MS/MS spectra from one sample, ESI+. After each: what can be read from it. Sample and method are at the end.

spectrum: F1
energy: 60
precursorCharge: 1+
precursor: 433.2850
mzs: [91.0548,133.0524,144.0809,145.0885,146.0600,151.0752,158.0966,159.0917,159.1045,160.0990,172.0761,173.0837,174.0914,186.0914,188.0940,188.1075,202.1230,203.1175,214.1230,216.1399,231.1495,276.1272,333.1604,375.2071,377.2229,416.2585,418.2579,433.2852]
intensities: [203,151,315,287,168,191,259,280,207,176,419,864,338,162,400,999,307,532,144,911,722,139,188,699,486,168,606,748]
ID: Likely CCOc1ccc2c(c1)C(C)=CC(C)(C)N2c1cc(OCC)cc2c1NC(C)(C)C=C2C (C28H36N2O2, [M+H]+). (p = 0.73). It comes off at 707 s.
Possible structures for C28H36N2O2 [M+H]+ (probability): CCOc1ccc2c(c1)C(C)=CC(C)(C)N2c1cc(OCC)cc2c1NC(C)(C)C=C2C 73%; none of these 27%
Peaks: 91.0548: C7H7+; 133.0524: C8H7NO+•; 144.0809: C10H10N+; 145.0885: C10H11N+•; 146.0600: C9H8NO+; 158.0966: C11H12N+; 159.0917: C10H11N2+; 159.1045: C11H13N+•; 172.0761: C11H10NO+; 173.0837: C11H11NO+•; 174.0914: C11H12NO+; 188.1075: C12H14NO+; 202.1230: C13H16NO+; 214.1230: C14H16NO+; 216.1399: C14H18NO+; 276.1272: C18H16N2O+•; 433.2852: C28H37N2O2+ (precursor)

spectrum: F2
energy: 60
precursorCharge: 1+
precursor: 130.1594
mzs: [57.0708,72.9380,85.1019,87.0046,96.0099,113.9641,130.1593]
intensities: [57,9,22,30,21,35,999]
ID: Best ion formula, uncertain: C8H20N+. It comes off at 703 s.

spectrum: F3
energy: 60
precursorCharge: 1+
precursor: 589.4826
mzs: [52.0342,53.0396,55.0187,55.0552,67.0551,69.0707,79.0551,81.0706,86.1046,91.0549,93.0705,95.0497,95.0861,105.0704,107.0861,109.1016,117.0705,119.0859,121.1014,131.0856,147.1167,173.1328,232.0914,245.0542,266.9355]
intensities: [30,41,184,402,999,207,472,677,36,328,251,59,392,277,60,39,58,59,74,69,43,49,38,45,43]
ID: Best ion formula, uncertain: C37H65O5+. (p = 0.62). It comes off at 722 s.
Possible structures for C37H64O5 [M+H]+ (probability): CCCCCCCCCCC1OC1CCC1OC1CCC1OC1CCCCCCCCCCCCC1=CC(C)OC1=O 11%; none of these 89%
Peaks: 53.0396: C4H5+; 55.0187: C3H3O+; 55.0552: C4H7+; 67.0551: C5H7+; 69.0707: C5H9+; 79.0551: C6H7+; 81.0706: C6H9+; 91.0549: C7H7+; 93.0705: C7H9+; 95.0497: C6H7O+; 95.0861: C7H11+; 105.0704: C8H9+; 107.0861: C8H11+; 117.0705: C9H9+; 119.0859: C9H11+; 121.1014: C9H13+; 131.0856: C10H11+; 147.1167: C11H15+; 173.1328: C13H17+

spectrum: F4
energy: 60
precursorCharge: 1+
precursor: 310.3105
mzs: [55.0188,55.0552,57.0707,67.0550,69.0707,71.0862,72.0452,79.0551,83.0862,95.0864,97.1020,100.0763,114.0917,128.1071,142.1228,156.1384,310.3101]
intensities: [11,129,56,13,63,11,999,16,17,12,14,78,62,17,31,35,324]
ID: Probably FA 18:1 amide of dimethylamine, C20H39NO, as [M+H]+. (p = 0.71). It comes off at 727 s.
Peaks: 55.0552: C4H7+; 57.0707: C4H9+; 69.0707: C5H9+; 72.0452: C3H6NO+; 100.0763: C5H10NO+; 114.0917: C6H12NO+; 310.3101: C20H40NO+ (precursor)

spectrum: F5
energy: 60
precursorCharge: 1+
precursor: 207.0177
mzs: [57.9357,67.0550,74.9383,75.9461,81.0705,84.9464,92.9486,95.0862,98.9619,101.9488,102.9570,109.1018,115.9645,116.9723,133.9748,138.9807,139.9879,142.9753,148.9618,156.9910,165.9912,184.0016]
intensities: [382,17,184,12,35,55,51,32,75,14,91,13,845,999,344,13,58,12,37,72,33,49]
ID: Reads as inorganic or metal-containing ion. (p = 0.80). It comes off at 720 s.

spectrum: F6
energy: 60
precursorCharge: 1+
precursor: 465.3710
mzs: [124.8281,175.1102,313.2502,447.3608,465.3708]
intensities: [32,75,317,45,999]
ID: Best ion formula, uncertain: C30H50NaO2+. It comes off at 718 s.

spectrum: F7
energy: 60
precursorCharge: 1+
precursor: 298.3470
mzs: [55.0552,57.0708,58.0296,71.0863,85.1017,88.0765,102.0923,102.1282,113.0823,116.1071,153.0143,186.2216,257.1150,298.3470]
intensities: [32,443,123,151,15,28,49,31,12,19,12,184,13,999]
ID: Best ion formula, uncertain: C20H44N+. The call may need more than this one scan. (p = 0.83). It comes off at 724 s.
Peaks: 55.0552: C4H7+; 57.0708: C4H9+; 71.0863: C5H11+; 102.1282: C6H16N+; 298.3470: C20H44N+ (precursor)

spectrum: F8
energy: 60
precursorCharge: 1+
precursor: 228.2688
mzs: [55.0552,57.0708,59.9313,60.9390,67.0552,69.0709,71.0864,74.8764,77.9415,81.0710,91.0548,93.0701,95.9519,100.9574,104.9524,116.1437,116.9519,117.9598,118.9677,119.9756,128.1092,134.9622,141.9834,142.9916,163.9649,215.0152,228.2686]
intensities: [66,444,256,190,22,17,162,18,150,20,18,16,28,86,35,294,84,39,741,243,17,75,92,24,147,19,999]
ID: Best ion formula, uncertain: C15H34N+. It comes off at 705 s.

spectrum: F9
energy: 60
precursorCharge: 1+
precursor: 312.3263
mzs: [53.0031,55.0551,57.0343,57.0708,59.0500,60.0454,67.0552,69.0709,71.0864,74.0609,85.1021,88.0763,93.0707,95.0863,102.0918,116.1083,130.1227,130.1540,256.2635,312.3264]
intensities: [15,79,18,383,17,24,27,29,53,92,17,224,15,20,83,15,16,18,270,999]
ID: [M+H]+ of C20H41NO; a weak lead is N-(4-methylpentyl)tetradecanamide, CCCCCCCCCCCCCC(=O)NCCCC(C)C or something close to it. Likely class: Fatty Acyls. (p = 0.52). It comes off at 718 s.
Peaks: 55.0551: C4H7+; 57.0343: C3H5O+; 57.0708: C4H9+; 59.0500: C3H7O+; 60.0454: C2H6NO+; 67.0552: C5H7+; 69.0709: C5H9+; 71.0864: C5H11+; 74.0609: C3H8NO+; 85.1021: C6H13+; 88.0763: C4H10NO+; 93.0707: C7H9+; 95.0863: C7H11+; 102.0918: C5H12NO+; 130.1227: C7H16NO+; 312.3264: C20H42NO+ (precursor)

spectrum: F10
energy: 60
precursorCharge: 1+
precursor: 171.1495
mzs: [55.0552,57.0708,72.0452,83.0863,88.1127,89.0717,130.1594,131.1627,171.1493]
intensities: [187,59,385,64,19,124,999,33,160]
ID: [M+H]+ of C9H18N2O; best candidate, uncertain: 3-Cyclohexyl-1,1-dimethylurea, CN(C)C(=O)NC1CCCCC1. Some main peaks are unassigned, so the spectrum may be mixed. It comes off at 716 s.

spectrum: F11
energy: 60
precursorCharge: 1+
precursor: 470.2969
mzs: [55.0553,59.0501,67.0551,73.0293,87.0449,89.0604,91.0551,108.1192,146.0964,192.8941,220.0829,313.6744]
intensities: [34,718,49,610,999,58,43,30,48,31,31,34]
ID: Best ion formula, uncertain: C21H44NO10+. (p = 0.57). It comes off at 714 s.
Peaks: 59.0501: C3H7O+; 67.0551: C5H7+; 73.0293: C3H5O2+; 87.0449: C4H7O2+; 89.0604: C4H9O2+; 91.0551: C7H7+

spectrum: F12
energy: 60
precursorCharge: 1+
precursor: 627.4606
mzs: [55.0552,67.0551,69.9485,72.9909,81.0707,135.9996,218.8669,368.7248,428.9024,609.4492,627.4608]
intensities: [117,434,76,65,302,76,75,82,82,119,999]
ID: Best ion formula, uncertain: C37H64NaO6+. (p = 0.50). It comes off at 712 s.
Possible structures for C37H64O6 [M+Na]+ (probability): CCCCCC1OC1CC=CCCCCCCCC(=O)OCOC(=O)CCCCCCCC=CCC1OC1CCCCC 13%; none of these 87%
Peaks: 55.0552: C4H7+; 67.0551: C5H7+; 72.9909: H2NaO3+; 81.0707: C6H9+; 627.4608: C37H64NaO6+ (precursor)

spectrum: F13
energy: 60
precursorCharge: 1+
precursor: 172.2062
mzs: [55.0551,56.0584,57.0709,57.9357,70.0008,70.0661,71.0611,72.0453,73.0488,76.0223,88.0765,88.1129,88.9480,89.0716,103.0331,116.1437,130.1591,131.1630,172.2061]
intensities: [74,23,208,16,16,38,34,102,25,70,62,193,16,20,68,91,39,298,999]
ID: Likely formula C11H25N ([M+H]+, ion C11H26N+). It comes off at 720 s.

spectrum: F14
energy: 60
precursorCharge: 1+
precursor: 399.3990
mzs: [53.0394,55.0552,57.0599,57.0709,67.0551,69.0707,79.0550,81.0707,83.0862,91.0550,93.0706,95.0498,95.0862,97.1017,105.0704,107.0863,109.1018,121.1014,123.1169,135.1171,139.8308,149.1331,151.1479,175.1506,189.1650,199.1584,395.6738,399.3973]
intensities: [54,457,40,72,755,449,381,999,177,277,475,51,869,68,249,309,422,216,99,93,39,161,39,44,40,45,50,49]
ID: Best ion formula, uncertain: C29H51+. (p = 0.54). It comes off at 710 s.
Peaks: 53.0394: C4H5+; 55.0552: C4H7+; 57.0709: C4H9+; 67.0551: C5H7+; 69.0707: C5H9+; 79.0550: C6H7+; 81.0707: C6H9+; 83.0862: C6H11+; 91.0550: C7H7+; 93.0706: C7H9+; 95.0862: C7H11+; 97.1017: C7H13+; 105.0704: C8H9+; 107.0863: C8H11+; 109.1018: C8H13+; 121.1014: C9H13+; 123.1169: C9H15+; 135.1171: C10H15+; 149.1331: C11H17+; 399.3973: C29H51+ (precursor)

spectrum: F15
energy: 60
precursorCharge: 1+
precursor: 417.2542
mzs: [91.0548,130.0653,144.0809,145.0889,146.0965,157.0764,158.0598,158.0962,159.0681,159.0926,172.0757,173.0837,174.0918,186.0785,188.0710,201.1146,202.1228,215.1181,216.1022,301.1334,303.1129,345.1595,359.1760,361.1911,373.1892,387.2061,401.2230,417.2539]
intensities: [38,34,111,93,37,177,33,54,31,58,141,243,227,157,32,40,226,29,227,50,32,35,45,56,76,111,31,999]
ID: Small ions: 159.0926 C10H11N2+, 157.0764 C10H9N2+, 91.0548 C7H7+. Often a marker: 159.0926 (tryptophan immonium), 91.0548 (benzyl or tropylium); isomers are possible. Formula: undetermined. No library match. It comes off at 710 s.

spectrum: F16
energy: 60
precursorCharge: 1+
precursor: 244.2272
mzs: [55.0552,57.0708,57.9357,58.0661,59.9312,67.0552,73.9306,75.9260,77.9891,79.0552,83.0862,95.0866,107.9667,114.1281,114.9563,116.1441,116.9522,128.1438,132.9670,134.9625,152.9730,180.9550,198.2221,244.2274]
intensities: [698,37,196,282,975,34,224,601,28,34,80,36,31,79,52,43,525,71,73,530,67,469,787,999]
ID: Likely formula C14H29NO2 ([M+H]+, ion C14H30NO2+). Some main peaks are unassigned, so the spectrum may be mixed. It comes off at 707 s.

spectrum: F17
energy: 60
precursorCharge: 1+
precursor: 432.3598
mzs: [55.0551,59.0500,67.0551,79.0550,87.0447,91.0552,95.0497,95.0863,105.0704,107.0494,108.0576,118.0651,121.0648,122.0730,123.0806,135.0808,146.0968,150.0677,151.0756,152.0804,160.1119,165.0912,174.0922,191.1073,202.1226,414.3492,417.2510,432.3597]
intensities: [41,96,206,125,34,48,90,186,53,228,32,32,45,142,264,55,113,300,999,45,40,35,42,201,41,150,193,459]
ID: Small ions: 146.0968 C10H12N+, 135.0808 C9H11O+, 107.0494 C7H7O+, 105.0704 C8H9+, 95.0863 C7H11+, 95.0497 C6H7O+, 79.0550 C6H7+, 67.0551 C5H7+, 59.0500 C3H7O+. Formula: undetermined. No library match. It comes off at 720 s.

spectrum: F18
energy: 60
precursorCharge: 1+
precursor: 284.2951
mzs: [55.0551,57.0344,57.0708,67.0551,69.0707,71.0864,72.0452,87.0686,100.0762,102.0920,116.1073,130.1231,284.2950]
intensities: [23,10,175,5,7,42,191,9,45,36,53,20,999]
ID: [M+H]+ of C18H37NO; a weak lead is N,N-dimethylhexadecanamide, CCCCCCCCCCCCCCCC(=O)N(C)C or something close to it. (p = 0.63). It comes off at 716 s.
Possible structures for C18H37NO [M+H]+ (probability): N,N-dimethylhexadecanamide, CCCCCCCCCCCCCCCC(=O)N(C)C 63%; none of these 37%
Peaks: 55.0551: C4H7+; 57.0344: C3H5O+; 57.0708: C4H9+; 71.0864: C5H11+; 72.0452: C3H6NO+; 100.0762: C5H10NO+; 102.0920: C5H12NO+; 116.1073: C6H14NO+; 130.1231: C7H16NO+; 284.2950: C18H38NO+ (precursor)

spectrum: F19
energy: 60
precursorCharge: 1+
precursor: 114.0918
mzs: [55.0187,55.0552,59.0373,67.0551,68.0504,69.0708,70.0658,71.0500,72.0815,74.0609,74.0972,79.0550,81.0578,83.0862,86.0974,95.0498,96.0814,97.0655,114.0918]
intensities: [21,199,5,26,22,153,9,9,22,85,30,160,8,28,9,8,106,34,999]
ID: Likely Caprolactam, OC1=NCCCCC1 (C6H11NO, [M+H]+). (p = 0.71). It comes off at 722 s.
Possible structures for C6H11NO [M+H]+ (probability): Caprolactam, OC1=NCCCCC1 71%; Cyclohexanone oxime, ON=C1CCCCC1 7%; none of these 22%
Peaks: 55.0187: C3H3O+ loss of C3H9N; 55.0552: C4H7+ loss of C2H5NO; 67.0551: C5H7+ loss of CH5NO; 68.0504: C4H6N+ loss of C2H6O; 69.0708: C5H9+ loss of CH3NO; 70.0658: C4H8N+ loss of C2H4O; 71.0500: C4H7O+ loss of C2H5N; 72.0815: C4H10N+ loss of C2H2O; 74.0609: C3H8NO+ loss of C3H4; 79.0550: C6H7+ loss of H2O + NH3; 86.0974: C5H12N+ loss of CO; 96.0814: C6H10N+ loss of H2O; 97.0655: C6H9O+ loss of NH3; 114.0918: C6H12NO+ (precursor)

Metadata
Organism: Rattus norvegicus
Acquired on: Thermo Q Exactive Orbitrap
Material: feces
Health: healthy control
Treatment: normal saline (control)
Run details: sample source: normal saline; duration: 2 weeks; chromatography: Reversed phase; ACQUITY UPLC HSS T3 (100 x 2.1mm, 1.8um)
Project: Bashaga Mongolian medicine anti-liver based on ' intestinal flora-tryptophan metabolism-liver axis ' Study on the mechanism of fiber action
